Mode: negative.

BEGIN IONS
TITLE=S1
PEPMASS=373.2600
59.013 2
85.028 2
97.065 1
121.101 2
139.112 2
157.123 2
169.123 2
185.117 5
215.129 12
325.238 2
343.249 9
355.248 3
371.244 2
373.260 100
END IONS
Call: Mass differences fit CH2O to 343.249. Energy setting: 27.5.

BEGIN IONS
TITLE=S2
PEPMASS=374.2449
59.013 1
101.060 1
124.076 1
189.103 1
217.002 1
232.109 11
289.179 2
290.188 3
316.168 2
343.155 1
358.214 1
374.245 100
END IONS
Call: Tentatively CC(C)(C)C(=O)Nc1cc(NC(=O)C(C)(C)C)cc(NC(=O)C(C)(C)C)c1 (C21H33N3O3, [M-H]-). Estimated probability 0.64. Energy setting: 27.5.
Peak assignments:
  124.076 C7H10NO-
  189.103 C11H13N2O-
  232.109 C12H14N3O2-
  290.188 C16H24N3O2-
  316.168 C17H22N3O3-
  358.214 C20H28N3O3-
  374.245 C21H32N3O3- (precursor)
Chance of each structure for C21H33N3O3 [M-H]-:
  CC(C)(C)C(=O)Nc1cc(NC(=O)C(C)(C)C)cc(NC(=O)C(C)(C)C)c1, p=64%
  CC(C)(C)C(=O)Nc1ccc(NC(=O)C(C)(C)C)c(NC(=O)C(C)(C)C)c1, p=3%
  not listed, p=33%

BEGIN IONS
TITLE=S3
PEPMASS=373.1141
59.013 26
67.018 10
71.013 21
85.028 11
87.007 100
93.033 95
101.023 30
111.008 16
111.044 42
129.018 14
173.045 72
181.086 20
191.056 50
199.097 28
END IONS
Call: The ion is C16H21O10-. Energy setting: 27.5.

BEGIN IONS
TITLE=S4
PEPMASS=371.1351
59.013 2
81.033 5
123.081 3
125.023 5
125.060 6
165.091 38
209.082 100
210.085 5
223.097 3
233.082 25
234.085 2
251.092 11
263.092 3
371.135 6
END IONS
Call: Tentatively 1-[(3-methylbutanoyl)phloroglucinyl]-glucopyranoside, CC(C)CC(=O)c1c(O)cc(O)cc1OC1OC(CO)C(O)C(O)C1O or a related isomer (C17H24O9, [M-H]-). Estimated probability 0.51. Energy setting: 27.5.
Peak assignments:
  165.091 C10H13O2-
  209.082 C11H13O4-
  233.082 C13H13O4-
  251.092 C13H15O5-
  371.135 C17H23O9- (precursor)
Chance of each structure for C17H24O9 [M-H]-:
  1-[(pentanoyl)-phloroglucinyl]-glucopyranoside, CCCCC(=O)c1c(O)cc(O)cc1OC1OC(CO)C(O)C(O)C1O, p=6%
  1-[(3-methylbutanoyl)phloroglucinyl]-glucopyranoside, CC(C)CC(=O)c1c(O)cc(O)cc1OC1OC(CO)C(O)C(O)C1O, p=4%
  not listed, p=90%

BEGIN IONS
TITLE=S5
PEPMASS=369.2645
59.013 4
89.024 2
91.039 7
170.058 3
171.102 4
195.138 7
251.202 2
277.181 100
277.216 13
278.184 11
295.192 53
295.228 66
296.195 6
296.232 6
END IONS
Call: The ion is C21H37O5-. Energy setting: 27.5.

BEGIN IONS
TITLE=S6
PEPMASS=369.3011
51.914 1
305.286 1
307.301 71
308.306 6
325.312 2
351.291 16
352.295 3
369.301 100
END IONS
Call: Likely Docosanedioate, O=C(O)CCCCCCCCCCCCCCCCCCCCC(=O)O or a close isomer (C22H42O4, [M-H]-). Estimated probability 0.75. Energy setting: 27.5.
Peak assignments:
  307.301 C21H39O-
  351.291 C22H39O3-
  369.301 C22H41O4- (precursor)
Chance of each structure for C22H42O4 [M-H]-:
  Docosanedioate, O=C(O)CCCCCCCCCCCCCCCCCCCCC(=O)O, p=75%
  not listed, p=25%

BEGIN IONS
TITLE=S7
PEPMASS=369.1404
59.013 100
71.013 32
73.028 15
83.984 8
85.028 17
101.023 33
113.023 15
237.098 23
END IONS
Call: Mass differences fit C5H8O4 to 237.098. Ranked ion formulas (unconfirmed): C15H21N4O7- (score 0.08, explains 93%). Energy setting: 27.5.

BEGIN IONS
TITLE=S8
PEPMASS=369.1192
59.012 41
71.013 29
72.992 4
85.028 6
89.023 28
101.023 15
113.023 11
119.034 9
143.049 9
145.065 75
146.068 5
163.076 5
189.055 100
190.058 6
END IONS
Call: Likely formula C17H22O9 ([M-H]-, ion C17H21O9-). Energy setting: 27.5.

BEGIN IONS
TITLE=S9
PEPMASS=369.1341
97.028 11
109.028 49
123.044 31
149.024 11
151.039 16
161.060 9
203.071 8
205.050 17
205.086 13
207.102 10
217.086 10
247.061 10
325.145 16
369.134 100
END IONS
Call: Mass differences fit CO2 to 325.145. Energy setting: 27.5.

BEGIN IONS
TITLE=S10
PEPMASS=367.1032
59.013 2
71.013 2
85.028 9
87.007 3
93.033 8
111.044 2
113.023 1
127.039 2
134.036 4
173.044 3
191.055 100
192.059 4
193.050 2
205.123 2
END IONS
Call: Tentative composition C17H19O9-. The call may need more than this one scan. Estimated probability 0.57. Energy setting: 27.5.
Peak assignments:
  191.055 C7H11O6-
Chance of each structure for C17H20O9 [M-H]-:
  3-O-Feruloylquinic acid, COc1cc(C=CC(=O)OC2CC(O)(C(=O)O)CC(O)C2O)ccc1O, p=20%
  4-Feruloylquinic acid, COc1cc(C=CC(=O)OC2C(O)CC(O)(C(=O)O)CC2O)ccc1O, p=13%
  COc1ccc(C=CC(=O)OC2C(O)CC(O)(C(=O)O)CC2O)cc1O, p=7%
  COc1ccc(C=CC(=O)OC2CC(O)(C(=O)O)CC(O)C2O)cc1O, p=5%
  Methyl chlorogenate, COC(=O)C1(O)CC(O)C(O)C(OC(=O)C=Cc2ccc(O)c(O)c2)C1, p=4%
  not listed, p=51%

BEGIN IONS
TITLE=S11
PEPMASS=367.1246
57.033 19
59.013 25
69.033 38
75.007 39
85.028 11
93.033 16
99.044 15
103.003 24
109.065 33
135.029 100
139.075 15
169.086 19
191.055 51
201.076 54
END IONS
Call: Tentative composition C14H23O11-. Energy setting: 27.5.

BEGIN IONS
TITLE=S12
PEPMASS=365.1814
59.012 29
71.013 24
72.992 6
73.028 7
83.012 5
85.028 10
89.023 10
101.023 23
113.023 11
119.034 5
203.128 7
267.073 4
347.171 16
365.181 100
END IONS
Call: Mass differences fit H2O to 347.171, C6H10O5 to 203.128. Energy setting: 27.5.

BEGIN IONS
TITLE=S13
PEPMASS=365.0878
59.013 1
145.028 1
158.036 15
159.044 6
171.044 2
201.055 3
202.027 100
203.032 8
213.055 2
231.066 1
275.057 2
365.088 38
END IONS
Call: Tentatively O=C(O)c1cc(OC2OC(CO)C(O)C(O)C2O)c2ccccc2c1O or a related isomer (C17H18O9, [M-H]-). Estimated probability 0.70. Energy setting: 27.5.
Peak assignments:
  158.036 C10H6O2-•
  202.027 C11H6O4-•
  365.088 C17H17O9- (precursor)
Chance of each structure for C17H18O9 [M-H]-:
  O=C(O)c1cc(OC2OC(CO)C(O)C(O)C2O)c2ccccc2c1O, p=39%
  not listed, p=61%

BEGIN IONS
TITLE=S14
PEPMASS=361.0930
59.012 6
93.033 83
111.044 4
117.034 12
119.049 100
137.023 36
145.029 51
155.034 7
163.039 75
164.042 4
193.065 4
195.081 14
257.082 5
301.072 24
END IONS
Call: The ion is C18H17O8-. Energy setting: 27.5.

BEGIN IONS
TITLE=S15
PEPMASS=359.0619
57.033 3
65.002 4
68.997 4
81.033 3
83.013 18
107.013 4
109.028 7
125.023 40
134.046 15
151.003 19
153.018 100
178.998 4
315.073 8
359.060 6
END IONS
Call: Ranked ion formulas (unconfirmed): C16H12FN4O3S- (score 0.16, explains 86%). Energy setting: 27.5.

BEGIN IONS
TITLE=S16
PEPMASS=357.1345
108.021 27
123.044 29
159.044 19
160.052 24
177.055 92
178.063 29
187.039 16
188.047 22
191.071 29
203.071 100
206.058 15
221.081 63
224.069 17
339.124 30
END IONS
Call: Mass differences fit H2O to 339.124. Small ions: 108.021 C4H2N3O-. Energy setting: 27.5.

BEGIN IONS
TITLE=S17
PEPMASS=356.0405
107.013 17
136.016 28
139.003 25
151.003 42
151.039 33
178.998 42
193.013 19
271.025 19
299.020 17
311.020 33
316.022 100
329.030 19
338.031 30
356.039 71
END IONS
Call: Mass differences fit H2O to 338.031, HCN to 329.030, CH3NO to 311.020. Energy setting: 27.5.

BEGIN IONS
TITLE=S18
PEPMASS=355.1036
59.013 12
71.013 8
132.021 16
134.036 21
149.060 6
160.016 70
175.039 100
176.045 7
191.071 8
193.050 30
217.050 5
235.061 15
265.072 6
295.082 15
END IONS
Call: Tentative composition C16H19O9-. The call may need more than this one scan. Estimated probability 0.57. Energy setting: 27.5.
Peak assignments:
  175.039 C10H7O3-
  191.071 C11H11O3-
  193.050 C10H9O4-
  217.050 C12H9O4-
  235.061 C12H11O5-
  265.072 C13H13O6-
  295.082 C14H15O7-

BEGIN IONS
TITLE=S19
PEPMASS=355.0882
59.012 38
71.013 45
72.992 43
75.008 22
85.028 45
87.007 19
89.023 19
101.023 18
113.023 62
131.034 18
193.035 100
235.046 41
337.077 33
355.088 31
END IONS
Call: Mass differences fit H2O to 337.077, C6H10O5 to 193.035. Energy setting: 27.5.

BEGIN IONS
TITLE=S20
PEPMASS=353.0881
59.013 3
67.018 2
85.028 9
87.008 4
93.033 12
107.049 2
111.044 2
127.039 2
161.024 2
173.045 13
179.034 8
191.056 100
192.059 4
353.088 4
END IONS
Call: Tentatively Chlorogenic Acid, O=C(C=Cc1ccc(O)c(O)c1)OC1CC(O)(C(=O)O)CC(O)C1O (C16H18O9, [M-H]-). The call may need more than this one scan. Estimated probability 0.53. Energy setting: 27.5.
Peak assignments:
  173.045 C7H9O5-
  179.034 C9H7O4-
  191.056 C7H11O6-
  353.088 C16H17O9- (precursor)
Chance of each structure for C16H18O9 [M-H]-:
  Chlorogenic Acid, O=C(C=Cc1ccc(O)c(O)c1)OC1CC(O)(C(=O)O)CC(O)C1O, p=53%
  not listed, p=47%

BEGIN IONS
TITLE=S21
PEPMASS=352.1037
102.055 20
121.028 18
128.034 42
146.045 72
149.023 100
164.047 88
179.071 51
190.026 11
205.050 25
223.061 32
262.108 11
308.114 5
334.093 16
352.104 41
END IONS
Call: Mass differences fit H2O to 334.093, C5H7NO3 to 223.061, C8H13NO5 to 149.023. Energy setting: 27.5.

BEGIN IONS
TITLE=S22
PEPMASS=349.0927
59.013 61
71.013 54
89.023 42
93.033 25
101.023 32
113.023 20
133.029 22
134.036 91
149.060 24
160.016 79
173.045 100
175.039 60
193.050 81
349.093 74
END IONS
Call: The ion is C17H17O8-. Energy setting: 27.5.

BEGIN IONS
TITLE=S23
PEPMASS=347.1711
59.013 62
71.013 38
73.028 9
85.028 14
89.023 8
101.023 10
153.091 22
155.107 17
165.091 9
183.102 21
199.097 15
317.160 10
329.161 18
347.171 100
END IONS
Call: Likely formula C16H28O8 ([M-H]-, ion C16H27O8-). Energy setting: 27.5.

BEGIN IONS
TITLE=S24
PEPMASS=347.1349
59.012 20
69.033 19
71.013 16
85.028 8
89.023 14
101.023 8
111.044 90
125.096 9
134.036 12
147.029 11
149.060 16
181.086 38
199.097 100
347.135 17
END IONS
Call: Likely formula C15H24O9 ([M-H]-, ion C15H23O9-). Estimated probability 0.90. Energy setting: 27.5.
Peak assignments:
  134.036 C8H6O2-•
  147.029 C5H7O5-
  149.060 C9H9O2-
  181.086 C10H13O3-
  199.097 C10H15O4-
  347.135 C15H23O9- (precursor)

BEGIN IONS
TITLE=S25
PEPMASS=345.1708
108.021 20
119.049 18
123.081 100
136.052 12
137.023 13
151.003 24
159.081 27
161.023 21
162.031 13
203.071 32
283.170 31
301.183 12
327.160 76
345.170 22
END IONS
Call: The ion is C20H25O5-. Estimated probability 0.99. Energy setting: 27.5.
Peak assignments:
  136.052 C8H8O2-•
  159.081 C11H11O-
  162.031 C9H6O3-•
  203.071 C12H11O3-
  283.170 C19H23O2-
  327.160 C20H23O4-
  345.170 C20H25O5- (precursor)

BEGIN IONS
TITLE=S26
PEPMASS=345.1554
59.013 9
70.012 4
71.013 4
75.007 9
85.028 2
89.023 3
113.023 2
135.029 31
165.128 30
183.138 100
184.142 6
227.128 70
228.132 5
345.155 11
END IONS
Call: Tentative composition C16H25O8-. The call may need more than this one scan. Estimated probability 0.66. Energy setting: 27.5.
Peak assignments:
  165.128 C11H17O-
  183.138 C11H19O2-
  227.128 C12H19O4-
  345.155 C16H25O8- (precursor)

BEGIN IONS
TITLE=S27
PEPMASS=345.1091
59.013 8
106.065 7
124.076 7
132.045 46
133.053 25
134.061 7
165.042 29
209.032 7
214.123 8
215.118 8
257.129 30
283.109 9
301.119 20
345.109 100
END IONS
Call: Likely formula C17H18N2O6 ([M-H]-, ion C17H17N2O6-). Estimated probability 0.98. Energy setting: 27.5.
Peak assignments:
  133.053 C8H7NO-•
  134.061 C8H8NO-
  165.042 C8H7NO3-•
  209.032 C9H7NO5-•
  214.123 C14H16NO-
  215.118 C13H15N2O-
  257.129 C15H17N2O2-
  283.109 C16H15N2O3-
  301.119 C16H17N2O4-
  345.109 C17H17N2O6- (precursor)

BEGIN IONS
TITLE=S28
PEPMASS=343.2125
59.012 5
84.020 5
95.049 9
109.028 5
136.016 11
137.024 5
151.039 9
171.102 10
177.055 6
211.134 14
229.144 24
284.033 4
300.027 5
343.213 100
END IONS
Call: The ion is C18H31O6-. Energy setting: 27.5.

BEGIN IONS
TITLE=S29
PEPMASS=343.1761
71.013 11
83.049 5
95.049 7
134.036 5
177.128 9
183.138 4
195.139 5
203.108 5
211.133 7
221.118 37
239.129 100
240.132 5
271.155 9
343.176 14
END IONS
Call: Likely formula C17H28O7 ([M-H]-, ion C17H27O7-). Estimated probability 0.82. Energy setting: 27.5.
Peak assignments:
  177.128 C12H17O-
  195.139 C12H19O2-
  211.133 C12H19O3-
  221.118 C13H17O3-
  239.129 C13H19O4-
  271.155 C14H23O5-
  343.176 C17H27O7- (precursor)

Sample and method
Study organism: Albizia julibrissin
MS platform: Q Exactive
Project: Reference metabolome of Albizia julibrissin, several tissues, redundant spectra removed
